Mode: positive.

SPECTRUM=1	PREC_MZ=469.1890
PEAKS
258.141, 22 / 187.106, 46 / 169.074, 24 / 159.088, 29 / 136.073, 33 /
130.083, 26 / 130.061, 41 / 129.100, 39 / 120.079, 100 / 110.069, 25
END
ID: No confident formula. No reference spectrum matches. Retention time: 2.9 min.

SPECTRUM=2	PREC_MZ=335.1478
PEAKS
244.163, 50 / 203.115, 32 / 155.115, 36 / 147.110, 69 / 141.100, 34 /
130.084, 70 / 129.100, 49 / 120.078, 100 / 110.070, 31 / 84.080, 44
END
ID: Low-mass fragments fit 147.110 C6H15N2O2+, 84.080 C5H10N+. Commonly read as 84.080 (lysine or pipecolate immonium), though other structures fit. No confident formula. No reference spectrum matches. Retention time: 2.6 min.

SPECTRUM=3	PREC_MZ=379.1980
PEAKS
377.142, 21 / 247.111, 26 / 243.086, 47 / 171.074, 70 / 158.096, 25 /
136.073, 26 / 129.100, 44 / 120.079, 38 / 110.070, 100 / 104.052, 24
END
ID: No confident formula. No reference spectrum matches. Retention time: 2.8 min.

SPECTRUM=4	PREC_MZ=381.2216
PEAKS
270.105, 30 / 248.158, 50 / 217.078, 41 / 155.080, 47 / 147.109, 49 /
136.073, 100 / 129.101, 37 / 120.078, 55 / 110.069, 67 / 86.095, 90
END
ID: Low-mass fragments fit 86.095 C5H12N+. Commonly read as 86.095 (leucine or isoleucine immonium), though other structures fit. No confident formula. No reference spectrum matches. Retention time: 2.7 min.

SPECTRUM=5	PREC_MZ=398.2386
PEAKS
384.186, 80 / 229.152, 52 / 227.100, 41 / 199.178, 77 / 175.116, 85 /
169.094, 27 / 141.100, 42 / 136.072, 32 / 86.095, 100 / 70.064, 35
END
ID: Ion formula probably C18H32N5O5+. The call may need more than this one scan. Retention time: 2.8 min.
Peak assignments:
  70.064 C4H8N+
  86.095 C5H12N+
  141.100 C7H13N2O+
  175.116 C6H15N4O2+
  199.178 C11H23N2O+ loss of C7H9N3O4
  227.100 C10H15N2O4+ loss of C8H17N3O
  229.152 C11H21N2O3+ loss of C7H11N3O2

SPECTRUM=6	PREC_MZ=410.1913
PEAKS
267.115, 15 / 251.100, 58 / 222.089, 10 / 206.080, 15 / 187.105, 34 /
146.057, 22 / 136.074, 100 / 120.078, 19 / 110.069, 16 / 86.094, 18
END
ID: Tentatively Asp-Tyr-Ile, CCC(C)C(NC(=O)C(Cc1ccc(O)cc1)NC(=O)C(N)CC(=O)O)C(=O)O or a related isomer (C19H27N3O7, [M+H]+). Retention time: 2.9 min.
Peak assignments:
  86.094 C5H12N+
  110.069 C5H8N3+
  146.057 C9H8NO+
  187.105 C8H15N2O3+
  206.080 C11H12NO3+
  222.089 C15H12NO+ loss of C4H16N2O6
  251.100 C12H15N2O4+ loss of C7H13NO3
  267.115 C9H19N2O7+ loss of C10H9N
Ranked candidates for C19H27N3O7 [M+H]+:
  Asp-Tyr-Ile, CCC(C)C(NC(=O)C(Cc1ccc(O)cc1)NC(=O)C(N)CC(=O)O)C(=O)O, p=0.13
  Asp-Tyr-Leu, CC(C)CC(NC(=O)C(Cc1ccc(O)cc1)NC(=O)C(N)CC(=O)O)C(=O)O, p=0.05
  none of these, p=0.82

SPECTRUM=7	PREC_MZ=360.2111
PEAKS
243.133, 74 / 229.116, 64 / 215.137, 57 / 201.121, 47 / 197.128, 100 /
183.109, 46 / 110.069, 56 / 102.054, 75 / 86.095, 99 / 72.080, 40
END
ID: Tentatively Glu-Leu-Val, CC(C)CC(NC(=O)C(N)CCC(=O)O)C(=O)NC(C(=O)O)C(C)C or a related isomer (C16H29N3O6, [M+H]+). Retention time: 2.7 min.
Peak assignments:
  72.080 C4H10N+
  86.095 C5H12N+
  102.054 C4H8NO2+
  110.069 C5H8N3+
  197.128 C10H17N2O2+ loss of C6H13NO4
  201.121 C9H17N2O3+ loss of C7H13NO3
  215.137 C10H19N2O3+ loss of C6H11NO3
  229.116 C10H17N2O4+ loss of C6H13NO2
  243.133 C11H19N2O4+ loss of C5H11NO2
Ranked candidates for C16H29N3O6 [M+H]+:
  Val-Glu-Leu, CC(C)CC(NC(=O)C(CCC(=O)O)NC(=O)C(N)C(C)C)C(=O)O, p=0.11
  Glu-Leu-Val, CC(C)CC(NC(=O)C(N)CCC(=O)O)C(=O)NC(C(=O)O)C(C)C, p=0.06
  Val-Glu-Ile, CCC(C)C(NC(=O)C(CCC(=O)O)NC(=O)C(N)C(C)C)C(=O)O, p=0.06
  Glu-Val-Leu, CC(C)CC(NC(=O)C(NC(=O)C(N)CCC(=O)O)C(C)C)C(=O)O, p=0.04
  Glu-Ile-Val, CCC(C)C(NC(=O)C(N)CCC(=O)O)C(=O)NC(C(=O)O)C(C)C, p=0.03
  none of these, p=0.70

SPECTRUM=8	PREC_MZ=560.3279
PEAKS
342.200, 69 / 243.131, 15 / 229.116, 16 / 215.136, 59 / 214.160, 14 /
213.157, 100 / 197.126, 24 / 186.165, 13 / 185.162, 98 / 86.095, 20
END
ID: Tentatively CCC(C)C(NC(=O)C(NC(=O)C(CC(C)C)NC(=O)C(N)CCC(=O)O)C(C)C)C(=O)NC(CO)C(=O)O or a related isomer (C25H45N5O9, [M+H]+). Retention time: 3.0 min.
Peak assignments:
  86.095 C5H12N+
  185.162 C10H21N2O+
  197.126 C10H17N2O2+
  213.157 C11H21N2O2+
  215.136 C10H19N2O3+
  229.116 C10H17N2O4+
  243.131 C11H19N2O4+
  342.200 C16H28N3O5+

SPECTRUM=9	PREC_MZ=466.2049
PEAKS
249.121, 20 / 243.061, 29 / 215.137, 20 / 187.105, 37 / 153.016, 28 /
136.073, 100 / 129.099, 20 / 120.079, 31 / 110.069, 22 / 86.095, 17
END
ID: Low-mass fragments fit 86.095 C5H12N+. Commonly read as 86.095 (leucine or isoleucine immonium), though other structures fit. No confident formula. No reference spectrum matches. Retention time: 2.7 min.

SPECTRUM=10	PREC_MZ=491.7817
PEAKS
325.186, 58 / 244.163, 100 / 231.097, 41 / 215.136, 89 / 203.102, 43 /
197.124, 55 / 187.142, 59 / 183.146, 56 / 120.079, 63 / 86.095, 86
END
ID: Low-mass fragments fit 86.095 C5H12N+. Commonly read as 86.095 (leucine or isoleucine immonium), though other structures fit. No confident formula. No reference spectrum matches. Retention time: 2.9 min.

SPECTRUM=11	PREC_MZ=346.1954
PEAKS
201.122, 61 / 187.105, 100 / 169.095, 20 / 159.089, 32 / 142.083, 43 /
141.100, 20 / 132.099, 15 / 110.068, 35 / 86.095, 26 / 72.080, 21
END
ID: C15H28N3O6+; most likely C15H27N3O6 as [M+H]+. No structure assigned. Retention time: 2.6 min.
Peak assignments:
  72.080 C4H10N+
  86.095 C5H12N+
  110.068 C5H8N3+
  141.100 C7H13N2O+
  159.089 C10H11N2+ loss of C5H17NO6
  169.095 C8H13N2O2+ loss of C7H15NO4
  187.105 C8H15N2O3+ loss of C7H13NO3
  201.122 C9H17N2O3+ loss of C6H11NO3
Ranked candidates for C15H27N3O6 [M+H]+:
  Asp-Val-Leu, CC(C)CC(NC(=O)C(NC(=O)C(N)CC(=O)O)C(C)C)C(=O)O, p=0.10
  Val-Asp-Ile, CCC(C)C(NC(=O)C(CC(=O)O)NC(=O)C(N)C(C)C)C(=O)O, p=0.08
  Val-Asp-Leu, CC(C)CC(NC(=O)C(CC(=O)O)NC(=O)C(N)C(C)C)C(=O)O, p=0.08
  Leu-Asp-Val, CC(C)CC(N)C(=O)NC(CC(=O)O)C(=O)NC(C(=O)O)C(C)C, p=0.07
  CCCC(N)C(=O)NC(CC(=O)O)C(=O)NC(CC(C)C)C(=O)O (in silico), p=0.04
  none of these, p=0.63

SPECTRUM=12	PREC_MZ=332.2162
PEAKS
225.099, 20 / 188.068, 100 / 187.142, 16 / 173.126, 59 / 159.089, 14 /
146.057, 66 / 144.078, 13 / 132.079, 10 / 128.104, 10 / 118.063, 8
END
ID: Ion formula probably C15H30N3O5+. Retention time: 2.5 min.
Peak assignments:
  118.063 C8H8N+
  128.104 C7H14NO+
  132.079 C9H10N+
  144.078 C10H10N+ loss of C5H20N2O5
  146.057 C9H8NO+ loss of C6H22N2O4
  159.089 C10H11N2+ loss of C5H19NO5
  173.126 C8H17N2O2+ loss of C7H13NO3
  187.142 C9H19N2O2+ loss of C6H11NO3

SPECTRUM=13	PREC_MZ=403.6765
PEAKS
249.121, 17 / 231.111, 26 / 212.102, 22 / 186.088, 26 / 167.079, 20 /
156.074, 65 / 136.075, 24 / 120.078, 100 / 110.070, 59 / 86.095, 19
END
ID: Low-mass fragments fit 86.095 C5H12N+. Commonly read as 86.095 (leucine or isoleucine immonium), though other structures fit. No confident formula. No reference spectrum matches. Retention time: 2.9 min.

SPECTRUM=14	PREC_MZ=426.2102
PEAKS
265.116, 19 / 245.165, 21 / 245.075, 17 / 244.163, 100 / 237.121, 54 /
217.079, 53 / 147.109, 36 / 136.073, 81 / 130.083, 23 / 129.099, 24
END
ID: No confident formula. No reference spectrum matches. Retention time: 2.6 min.

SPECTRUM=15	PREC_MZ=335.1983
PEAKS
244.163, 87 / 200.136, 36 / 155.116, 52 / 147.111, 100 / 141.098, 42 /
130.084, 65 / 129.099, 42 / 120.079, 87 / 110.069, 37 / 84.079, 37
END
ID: Low-mass fragments fit 84.079 C5H10N+. Commonly read as 84.079 (lysine or pipecolate immonium), though other structures fit. Ranked ion formulas (unconfirmed): C15H31N2O4S+ (81% of fragment height). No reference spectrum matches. Retention time: 2.5 min.

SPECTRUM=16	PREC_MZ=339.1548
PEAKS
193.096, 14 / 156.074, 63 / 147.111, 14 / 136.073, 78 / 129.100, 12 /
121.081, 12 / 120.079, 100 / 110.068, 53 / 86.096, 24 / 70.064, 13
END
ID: Precursor loses C6H10O4 to 193.096. Low-mass fragments fit 86.096 C5H12N+, 70.064 C4H8N+. Commonly read as 86.096 (leucine or isoleucine immonium), though other structures fit. No confident formula. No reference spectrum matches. Retention time: 2.8 min.

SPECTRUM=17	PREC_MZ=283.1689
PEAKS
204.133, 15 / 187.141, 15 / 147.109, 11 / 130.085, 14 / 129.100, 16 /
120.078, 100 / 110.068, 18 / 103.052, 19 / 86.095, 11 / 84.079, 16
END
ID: Low-mass fragments fit 86.095 C5H12N+, 84.079 C5H10N+. Commonly read as 84.079 (lysine or pipecolate immonium), though other structures fit. No confident formula. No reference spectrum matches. Retention time: 2.9 min.

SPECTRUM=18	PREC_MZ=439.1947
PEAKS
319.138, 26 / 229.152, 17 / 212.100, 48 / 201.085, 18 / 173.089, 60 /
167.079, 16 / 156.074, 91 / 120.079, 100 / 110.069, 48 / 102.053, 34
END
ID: Low-mass fragments fit 102.053 C4H8NO2+. No confident formula. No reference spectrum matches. Retention time: 2.9 min.

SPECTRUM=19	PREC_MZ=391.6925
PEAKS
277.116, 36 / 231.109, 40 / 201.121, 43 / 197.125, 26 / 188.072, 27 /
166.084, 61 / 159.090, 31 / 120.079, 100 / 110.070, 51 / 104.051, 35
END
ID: No confident formula. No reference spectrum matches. Retention time: 2.9 min.

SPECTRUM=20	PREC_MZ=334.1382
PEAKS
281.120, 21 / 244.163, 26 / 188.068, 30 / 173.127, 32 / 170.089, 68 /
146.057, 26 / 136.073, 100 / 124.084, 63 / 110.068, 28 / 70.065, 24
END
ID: Likely Golotimod, NC(CCC(=O)NC(Cc1c[nH]c2ccccc12)C(=O)O)C(=O)O or a close isomer (C16H19N3O5, [M+H]+). Class: Carboxylic acids and derivatives. Retention time: 2.5 min.
Peak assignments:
  70.065 C4H8N+
  124.084 C6H10N3+
  188.068 C11H10NO2+ loss of C5H10N2O3

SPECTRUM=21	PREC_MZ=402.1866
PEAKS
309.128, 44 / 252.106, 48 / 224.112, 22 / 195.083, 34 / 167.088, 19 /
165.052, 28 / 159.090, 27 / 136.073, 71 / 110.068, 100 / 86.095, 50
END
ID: Low-mass fragments fit 86.095 C5H12N+. Commonly read as 86.095 (leucine or isoleucine immonium), though other structures fit. No confident formula. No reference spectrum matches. Retention time: 2.5 min.

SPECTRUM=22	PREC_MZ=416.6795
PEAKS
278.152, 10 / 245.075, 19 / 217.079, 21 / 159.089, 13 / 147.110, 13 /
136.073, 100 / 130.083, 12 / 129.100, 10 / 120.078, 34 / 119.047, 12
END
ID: Low-mass fragments fit 147.110 C6H15N2O2+. No confident formula. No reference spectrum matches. Retention time: 3.0 min.

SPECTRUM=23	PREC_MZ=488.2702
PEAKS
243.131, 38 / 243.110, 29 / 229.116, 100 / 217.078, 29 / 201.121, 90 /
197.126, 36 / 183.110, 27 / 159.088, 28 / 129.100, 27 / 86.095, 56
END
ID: Ion formula probably C21H38N5O8+. Retention time: 2.9 min.
Peak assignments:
  86.095 C5H12N+
  129.100 C6H13N2O+
  183.110 C9H15N2O2+
  197.126 C10H17N2O2+
  201.121 C9H17N2O3+
  229.116 C10H17N2O4+
  243.110 C14H15N2O2+
  243.131 C11H19N2O4+

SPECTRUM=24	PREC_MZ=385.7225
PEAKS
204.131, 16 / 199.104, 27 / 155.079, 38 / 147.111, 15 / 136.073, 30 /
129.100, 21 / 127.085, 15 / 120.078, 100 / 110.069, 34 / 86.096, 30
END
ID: Low-mass fragments fit 86.096 C5H12N+. Commonly read as 86.096 (leucine or isoleucine immonium), though other structures fit. No confident formula. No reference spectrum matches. Retention time: 2.8 min.

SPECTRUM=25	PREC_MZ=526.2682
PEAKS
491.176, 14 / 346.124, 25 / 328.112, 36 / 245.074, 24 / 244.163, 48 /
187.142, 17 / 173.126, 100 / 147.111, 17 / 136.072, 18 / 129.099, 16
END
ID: No confident formula. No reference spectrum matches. Retention time: 2.8 min.

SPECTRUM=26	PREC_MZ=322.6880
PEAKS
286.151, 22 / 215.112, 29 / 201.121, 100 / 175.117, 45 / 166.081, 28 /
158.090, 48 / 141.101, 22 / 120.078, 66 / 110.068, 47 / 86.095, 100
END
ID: Low-mass fragments fit 86.095 C5H12N+. Commonly read as 86.095 (leucine or isoleucine immonium), though other structures fit. No confident formula. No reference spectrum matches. Retention time: 2.8 min.

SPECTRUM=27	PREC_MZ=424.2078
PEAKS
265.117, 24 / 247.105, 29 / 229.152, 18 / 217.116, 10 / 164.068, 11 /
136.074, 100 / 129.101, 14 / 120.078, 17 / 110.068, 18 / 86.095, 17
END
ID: Tentatively Glu-Tyr-Leu, CC(C)CC(NC(=O)C(Cc1ccc(O)cc1)NC(=O)C(N)CCC(=O)O)C(=O)O or a related isomer (C20H29N3O7, [M+H]+). Retention time: 2.8 min.
Peak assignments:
  86.095 C5H12N+
  129.101 C6H13N2O+
  164.068 C9H10NO2+
  217.116 C9H17N2O4+
  229.152 C11H21N2O3+ loss of C9H9NO4
  247.105 C13H15N2O3+ loss of C7H15NO4
  265.117 C13H17N2O4+ loss of C7H13NO3
Ranked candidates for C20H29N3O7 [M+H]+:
  Glu-Tyr-Ile, CCC(C)C(NC(=O)C(Cc1ccc(O)cc1)NC(=O)C(N)CCC(=O)O)C(=O)O, p=0.06
  Glu-Tyr-Leu, CC(C)CC(NC(=O)C(Cc1ccc(O)cc1)NC(=O)C(N)CCC(=O)O)C(=O)O, p=0.05
  none of these, p=0.89

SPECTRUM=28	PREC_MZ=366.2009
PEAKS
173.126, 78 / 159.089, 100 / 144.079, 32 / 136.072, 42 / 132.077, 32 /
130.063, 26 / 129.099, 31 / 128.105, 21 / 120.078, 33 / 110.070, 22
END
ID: Ranked ion formulas (unconfirmed): C18H28N3O5+ (91% of fragment height). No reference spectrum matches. Retention time: 2.8 min.

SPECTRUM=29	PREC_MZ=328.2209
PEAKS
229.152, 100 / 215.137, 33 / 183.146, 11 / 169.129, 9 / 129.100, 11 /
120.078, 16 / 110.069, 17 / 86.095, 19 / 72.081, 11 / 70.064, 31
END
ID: Tentatively CCC(C)C(NC(=O)C1CCCN1C(=O)C(N)C(C)C)C(=O)O or a related isomer (C16H29N3O4, [M+H]+). Retention time: 2.6 min.
Peak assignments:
  70.064 C4H8N+
  72.081 C4H10N+
  86.095 C5H12N+
  110.069 C5H8N3+
  129.100 C6H13N2O+ loss of C10H17NO3
  183.146 C10H19N2O+ loss of C6H11NO3
  215.137 C10H19N2O3+ loss of C6H11NO
  229.152 C11H21N2O3+ loss of C5H9NO
Ranked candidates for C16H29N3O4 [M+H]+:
  CCC(C)C(NC(=O)C1CCCN1C(=O)C(N)C(C)C)C(=O)O, p=0.32
  Diprotin B, CC(C)CC(NC(=O)C1CCCN1C(=O)C(N)C(C)C)C(=O)O, p=0.21
  Ile-Pro-Val, CCC(C)C(N)C(=O)N1CCCC1C(=O)NC(C(=O)O)C(C)C, p=0.04
  none of these, p=0.43

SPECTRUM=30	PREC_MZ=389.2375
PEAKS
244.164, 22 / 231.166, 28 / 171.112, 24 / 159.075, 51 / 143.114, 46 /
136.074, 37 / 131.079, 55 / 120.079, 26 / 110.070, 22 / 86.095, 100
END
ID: C17H33N4O6+; most likely C17H32N4O6 as [M+H]+. No structure assigned. Retention time: 2.5 min.
Peak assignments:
  86.095 C5H12N+
  110.070 C5H8N3+
  131.079 C5H11N2O2+
  159.075 C6H11N2O3+
  171.112 C8H15N2O2+
  231.166 C11H23N2O3+ loss of C6H10N2O3
  244.164 C11H22N3O3+ loss of C6H11NO3
Ranked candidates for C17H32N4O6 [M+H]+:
  CC(C)CC(NC(=O)C(NC(=O)CN)C(C)O)C(=O)NC(C(=O)O)C(C)C (in silico), p=0.11
  CCC(C)C(NC(=O)C(NC(=O)CN)C(C)O)C(=O)NC(C(=O)O)C(C)C (in silico), p=0.03
  none of these, p=0.86

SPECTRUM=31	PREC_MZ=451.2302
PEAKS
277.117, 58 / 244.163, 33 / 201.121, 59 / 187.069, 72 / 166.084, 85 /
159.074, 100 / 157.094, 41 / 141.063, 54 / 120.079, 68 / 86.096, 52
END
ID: Low-mass fragments fit 86.096 C5H12N+. Commonly read as 86.096 (leucine or isoleucine immonium), though other structures fit. No confident formula. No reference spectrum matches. Retention time: 2.7 min.

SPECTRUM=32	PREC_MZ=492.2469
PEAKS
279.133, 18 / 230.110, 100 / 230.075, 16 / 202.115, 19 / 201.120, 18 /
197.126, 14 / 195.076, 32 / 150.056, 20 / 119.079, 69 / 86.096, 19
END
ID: C20H38N5O7S+; most likely C20H37N5O7S as [M+H]+. No structure assigned. A better scan would help confirm this. Retention time: 2.6 min.
Peak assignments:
  86.096 C5H12N+
  150.056 C5H12NO2S+
  197.126 C10H17N2O2+
  201.120 C9H17N2O3+
  202.115 C8H16N3O3+
  230.075 C8H12N3O5+
  230.110 C9H16N3O4+

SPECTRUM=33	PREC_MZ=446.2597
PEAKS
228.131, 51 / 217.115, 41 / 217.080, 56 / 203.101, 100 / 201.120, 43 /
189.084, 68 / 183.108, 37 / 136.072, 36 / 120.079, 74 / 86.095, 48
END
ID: Ion formula probably C19H36N5O7+. Retention time: 2.6 min.
Peak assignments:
  86.095 C5H12N+
  183.108 C4H15N4O4+
  189.084 C7H13N2O4+
  201.120 C9H17N2O3+
  203.101 C8H15N2O4+
  217.080 C8H13N2O5+
  228.131 C10H18N3O3+

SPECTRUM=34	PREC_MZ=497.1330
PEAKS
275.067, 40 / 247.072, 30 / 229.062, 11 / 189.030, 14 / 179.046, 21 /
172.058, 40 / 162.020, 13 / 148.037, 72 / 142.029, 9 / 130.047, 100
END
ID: C20H25N4O9S+; most likely C20H24N4O9S as [M+H]+. No structure assigned. Class: Carboxylic acids and derivatives. Retention time: 2.9 min.
Peak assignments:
  130.047 C5H8NO3+
  148.037 C8H6NO2+
  162.020 C5H8NO3S+
  172.058 C7H10NO4+
Ranked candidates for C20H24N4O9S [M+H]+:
  CC(=O)NC(CCC(=O)NC(CSC(=O)c1ccccc1NC=O)C(=O)NCC(=O)O)C(=O)O (in silico), p=0.10
  none of these, p=0.90

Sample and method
Source: Mus musculus
Instrument: impact
Preparation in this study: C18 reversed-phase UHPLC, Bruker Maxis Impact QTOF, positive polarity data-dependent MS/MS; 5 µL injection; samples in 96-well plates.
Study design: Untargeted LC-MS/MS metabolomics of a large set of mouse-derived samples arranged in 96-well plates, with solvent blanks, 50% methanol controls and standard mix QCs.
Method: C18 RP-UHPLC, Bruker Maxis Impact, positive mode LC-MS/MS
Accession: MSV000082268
